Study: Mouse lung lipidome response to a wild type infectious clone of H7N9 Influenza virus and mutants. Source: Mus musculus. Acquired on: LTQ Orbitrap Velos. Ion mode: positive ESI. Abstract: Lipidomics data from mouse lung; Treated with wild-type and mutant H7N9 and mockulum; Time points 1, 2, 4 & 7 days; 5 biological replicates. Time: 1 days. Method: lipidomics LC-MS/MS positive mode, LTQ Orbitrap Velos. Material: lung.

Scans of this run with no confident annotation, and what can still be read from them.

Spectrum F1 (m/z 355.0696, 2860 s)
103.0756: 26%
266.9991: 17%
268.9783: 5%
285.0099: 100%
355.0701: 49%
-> Likely siloxane background ion.

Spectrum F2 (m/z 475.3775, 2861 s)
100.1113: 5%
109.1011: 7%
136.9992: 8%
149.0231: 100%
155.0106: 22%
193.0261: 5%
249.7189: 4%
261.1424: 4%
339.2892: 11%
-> Ion formula probably C30H51O4+. Likely class: Benzene and substituted derivatives.
Peaks: 339.2892 C21H39O3+; 149.0231 C8H5O3+; 109.1011 C8H13+
Possible structures for C30H50O4 [M+H]+ (probability): 2-docosoxycarbonylbenzoic acid, CCCCCCCCCCCCCCCCCCCCCCOC(=O)c1ccccc1C(=O)O 0.14; Diundecyl phthalate, CCCCCCCCCCCOC(=O)c1ccccc1C(=O)OCCCCCCCCCCC 0.12; bis(9-methyldecyl) benzene-1,2-dicarboxylate, CC(C)CCCCCCCCOC(=O)c1ccccc1C(=O)OCCCCCCCCC(C)C 0.05; bis(2-ethylnonyl) benzene-1,2-dicarboxylate, CCCCCCCC(CC)COC(=O)c1ccccc1C(=O)OCC(CC)CCCCCCC 0.03; 2-(20-methylhenicosoxycarbonyl)benzoic acid, CC(C)CCCCCCCCCCCCCCCCCCCOC(=O)c1ccccc1C(=O)O 0.03; other 0.63

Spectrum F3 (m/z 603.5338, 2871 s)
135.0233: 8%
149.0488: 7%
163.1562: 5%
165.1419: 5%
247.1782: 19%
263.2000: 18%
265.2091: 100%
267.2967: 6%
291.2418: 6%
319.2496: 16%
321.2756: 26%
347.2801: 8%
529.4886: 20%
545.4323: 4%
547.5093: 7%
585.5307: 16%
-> Composition C39H71O4+; not identified further. A better scan would help confirm this.

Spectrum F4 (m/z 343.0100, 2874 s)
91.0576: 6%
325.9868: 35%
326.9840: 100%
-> Likely inorganic or metal-containing ion.

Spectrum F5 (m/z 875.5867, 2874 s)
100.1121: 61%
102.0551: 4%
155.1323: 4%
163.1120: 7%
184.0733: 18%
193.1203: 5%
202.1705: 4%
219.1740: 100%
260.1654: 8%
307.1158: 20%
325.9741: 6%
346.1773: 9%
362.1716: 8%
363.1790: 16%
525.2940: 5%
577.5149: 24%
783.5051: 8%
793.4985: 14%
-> Fragments with one fitting formula: 163.1120 C11H15O+, 100.1121 C6H14N+.

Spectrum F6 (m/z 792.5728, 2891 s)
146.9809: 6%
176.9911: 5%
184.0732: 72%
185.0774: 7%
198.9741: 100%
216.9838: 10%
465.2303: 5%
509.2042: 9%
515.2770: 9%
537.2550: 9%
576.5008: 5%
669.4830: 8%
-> Tentatively the lipid PS 36:0 (C42H82NO10P, [M+H]+).
Peaks: 576.5008 C36H66NO4+; 184.0732 C5H15NO4P+

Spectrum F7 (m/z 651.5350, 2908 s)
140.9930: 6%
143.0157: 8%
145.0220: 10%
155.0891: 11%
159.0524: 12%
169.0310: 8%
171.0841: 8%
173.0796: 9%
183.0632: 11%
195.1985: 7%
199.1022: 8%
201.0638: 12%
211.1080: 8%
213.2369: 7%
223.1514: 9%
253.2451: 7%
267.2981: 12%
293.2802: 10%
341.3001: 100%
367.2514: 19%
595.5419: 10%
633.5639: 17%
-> Composition C43H71O4+; not identified further. A better scan would help confirm this. Some main peaks are unassigned, so the spectrum may be mixed.

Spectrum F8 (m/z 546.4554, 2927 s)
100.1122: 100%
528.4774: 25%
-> Fragments with one fitting formula: 100.1122 C6H14N+. Ranked ion formulas (unconfirmed): C31H64NO4S+ (55% of fragment height).

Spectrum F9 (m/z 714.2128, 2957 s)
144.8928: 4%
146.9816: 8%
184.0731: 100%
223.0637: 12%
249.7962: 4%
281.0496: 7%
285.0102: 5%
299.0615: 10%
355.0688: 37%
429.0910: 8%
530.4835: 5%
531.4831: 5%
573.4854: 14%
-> Likely siloxane background ion. A better scan would help confirm this.

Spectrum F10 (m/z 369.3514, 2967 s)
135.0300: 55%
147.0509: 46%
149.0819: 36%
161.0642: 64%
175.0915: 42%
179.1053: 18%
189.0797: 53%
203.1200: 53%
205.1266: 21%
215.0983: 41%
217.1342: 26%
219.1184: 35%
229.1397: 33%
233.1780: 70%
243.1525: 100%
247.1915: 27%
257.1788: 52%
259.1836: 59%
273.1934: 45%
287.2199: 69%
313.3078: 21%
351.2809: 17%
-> Composition C27H45+; not identified further. A better scan would help confirm this. Some main peaks are unassigned, so the spectrum may be mixed.

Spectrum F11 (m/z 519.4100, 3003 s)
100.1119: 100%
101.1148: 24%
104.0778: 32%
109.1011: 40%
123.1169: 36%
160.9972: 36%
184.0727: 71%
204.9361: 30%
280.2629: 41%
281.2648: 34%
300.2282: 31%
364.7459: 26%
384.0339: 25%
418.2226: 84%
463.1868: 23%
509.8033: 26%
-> Fragments with one fitting formula: 123.1169 C9H15+, 109.1011 C8H13+, 100.1119 C6H14N+.

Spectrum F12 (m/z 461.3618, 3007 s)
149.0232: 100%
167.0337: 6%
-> [M+H]+ of C29H48O4; a weak lead is 1-O-decyl 2-O-(9-methyldecyl) benzene-1,2-dicarboxylate, CCCCCCCCCCOC(=O)c1ccccc1C(=O)OCCCCCCCCC(C)C or something close to it. Likely class: Benzene and substituted derivatives.
Peaks: 167.0337 C8H7O4+; 149.0232 C8H5O3+
Possible structures for C29H48O4 [M+H]+ (probability): 1-O-decyl 2-O-undecyl benzene-1,2-dicarboxylate, CCCCCCCCCCCOC(=O)c1ccccc1C(=O)OCCCCCCCCCC 0.25; CCCCCCCCCCCCCCOC(=O)c1ccccc1C(=O)OC(C(C)C)C(C)C 0.04; 2-O-heptan-2-yl 1-O-tetradecyl benzene-1,2-dicarboxylate, CCCCCCCCCCCCCCOC(=O)c1ccccc1C(=O)OC(C)CCCCC 0.03; 1-O-decyl 2-O-(9-methyldecyl) benzene-1,2-dicarboxylate, CCCCCCCCCCOC(=O)c1ccccc1C(=O)OCCCCCCCCC(C)C 0.03; other 0.65

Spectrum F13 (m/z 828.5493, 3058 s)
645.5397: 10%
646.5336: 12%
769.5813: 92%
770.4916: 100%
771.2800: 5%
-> Ion formula probably C46H80NNaO8P+.

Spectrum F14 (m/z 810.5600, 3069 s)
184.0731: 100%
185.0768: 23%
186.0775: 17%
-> C45H81NO9P+; most likely C45H80NO9P as [M+H]+. No structure assigned.
Peaks: 184.0731 C5H15NO4P+

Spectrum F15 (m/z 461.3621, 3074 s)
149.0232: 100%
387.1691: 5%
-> Ion formula probably C29H49O4+.
Peaks: 149.0232 C8H5O3+
Possible structures for C29H48O4 [M+H]+ (probability): 1-O-decyl 2-O-undecyl benzene-1,2-dicarboxylate, CCCCCCCCCCCOC(=O)c1ccccc1C(=O)OCCCCCCCCCC 0.16; 1-O-decyl 2-O-(9-methyldecyl) benzene-1,2-dicarboxylate, CCCCCCCCCCOC(=O)c1ccccc1C(=O)OCCCCCCCCC(C)C 0.06; 1-O-hexadecyl 2-O-(3-methylbutyl) benzene-1,2-dicarboxylate, CCCCCCCCCCCCCCCCOC(=O)c1ccccc1C(=O)OCCC(C)C 0.05; CCCCCCCCCCCCCCOC(=O)c1ccccc1C(=O)OC(C)CCC(C)C 0.04; 2-O-(8-methylnonyl) 1-O-undecyl benzene-1,2-dicarboxylate, CCCCCCCCCCCOC(=O)c1ccccc1C(=O)OCCCCCCCC(C)C 0.04; other 0.65

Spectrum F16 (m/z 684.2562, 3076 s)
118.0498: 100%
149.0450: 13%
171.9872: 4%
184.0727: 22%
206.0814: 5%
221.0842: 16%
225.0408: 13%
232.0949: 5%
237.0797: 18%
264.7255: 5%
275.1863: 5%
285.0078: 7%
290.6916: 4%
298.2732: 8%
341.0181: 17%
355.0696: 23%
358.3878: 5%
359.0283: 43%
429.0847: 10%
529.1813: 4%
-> Likely siloxane background ion.

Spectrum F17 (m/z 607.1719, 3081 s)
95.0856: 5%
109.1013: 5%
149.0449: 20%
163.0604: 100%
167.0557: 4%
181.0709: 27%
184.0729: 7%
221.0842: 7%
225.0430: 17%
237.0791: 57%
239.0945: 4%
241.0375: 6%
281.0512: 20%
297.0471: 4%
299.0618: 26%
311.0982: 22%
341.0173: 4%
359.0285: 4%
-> Fragments with one fitting formula: 109.1013 C8H13+, 95.0856 C7H11+.

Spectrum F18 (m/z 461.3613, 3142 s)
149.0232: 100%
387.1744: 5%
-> Ion formula probably C29H49O4+.
Peaks: 149.0232 C8H5O3+
Possible structures for C29H48O4 [M+H]+ (probability): 1-O-decyl 2-O-undecyl benzene-1,2-dicarboxylate, CCCCCCCCCCCOC(=O)c1ccccc1C(=O)OCCCCCCCCCC 0.16; 1-O-decyl 2-O-(9-methyldecyl) benzene-1,2-dicarboxylate, CCCCCCCCCCOC(=O)c1ccccc1C(=O)OCCCCCCCCC(C)C 0.06; CCCCCCCCCCCCCCOC(=O)c1ccccc1C(=O)OC(C)CCC(C)C 0.05; 2-O-(8-methylnonyl) 1-O-undecyl benzene-1,2-dicarboxylate, CCCCCCCCCCCOC(=O)c1ccccc1C(=O)OCCCCCCCC(C)C 0.04; 1-O-butyl 2-O-heptadecyl benzene-1,2-dicarboxylate, CCCCCCCCCCCCCCCCCOC(=O)c1ccccc1C(=O)OCCCC 0.03; other 0.66

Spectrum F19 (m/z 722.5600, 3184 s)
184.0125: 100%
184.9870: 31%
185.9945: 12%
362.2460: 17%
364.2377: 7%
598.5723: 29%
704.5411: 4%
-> Ranked ion formulas (unconfirmed): C39H82NO6P2+ (86% of fragment height).

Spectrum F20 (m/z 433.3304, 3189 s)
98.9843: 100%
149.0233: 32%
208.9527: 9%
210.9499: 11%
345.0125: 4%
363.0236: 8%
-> Ion formula probably C27H45O4+. Some main peaks are unassigned, so the spectrum may be mixed.

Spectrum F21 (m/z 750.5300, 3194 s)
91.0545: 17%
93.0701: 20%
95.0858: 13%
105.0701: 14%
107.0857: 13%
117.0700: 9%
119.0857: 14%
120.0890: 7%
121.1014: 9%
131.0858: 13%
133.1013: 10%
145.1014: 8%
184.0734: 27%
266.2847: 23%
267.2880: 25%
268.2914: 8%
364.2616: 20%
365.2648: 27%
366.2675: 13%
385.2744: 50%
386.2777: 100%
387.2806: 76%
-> Fragments with one fitting formula: 145.1014 C11H13+, 133.1013 C10H13+, 131.0858 C10H11+, 121.1014 C9H13+, 119.0857 C9H11+, 117.0700 C9H9+, 107.0857 C8H11+, 105.0701 C8H9+, 95.0858 C7H11+, 93.0701 C7H9+, 91.0545 C7H7+. Commonly read as 91.0545 (benzyl or tropylium), though other structures fit.

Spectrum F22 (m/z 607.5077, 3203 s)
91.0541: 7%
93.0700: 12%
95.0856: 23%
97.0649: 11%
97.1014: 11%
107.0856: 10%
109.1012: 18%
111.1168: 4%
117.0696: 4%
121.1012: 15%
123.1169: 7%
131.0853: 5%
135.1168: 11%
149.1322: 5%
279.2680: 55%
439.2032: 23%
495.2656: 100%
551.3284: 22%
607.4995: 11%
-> Fragments with one fitting formula: 135.1168 C10H15+, 131.0853 C10H11+, 123.1169 C9H15+, 121.1012 C9H13+, 109.1012 C8H13+, 107.0856 C8H11+, 97.1014 C7H13+, 97.0649 C6H9O+, 95.0856 C7H11+, 93.0700 C7H9+, 91.0541 C7H7+.
